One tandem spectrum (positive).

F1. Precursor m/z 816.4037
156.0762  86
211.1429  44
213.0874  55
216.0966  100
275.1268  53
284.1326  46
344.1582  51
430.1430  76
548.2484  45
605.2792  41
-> Fragments with one fitting formula: 156.0762 C6H10N3O2+. No confident formula. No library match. Eluted at 4.7 min.

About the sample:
Organism or sample type: Homo sapiens
Instrument: maXis
Study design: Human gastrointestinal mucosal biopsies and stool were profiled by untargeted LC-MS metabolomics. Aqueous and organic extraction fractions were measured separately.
Method: aqueous extract, maXis
Material: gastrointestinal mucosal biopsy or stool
Title: Human dataset
Tags: Human, Gastrointestinal tract
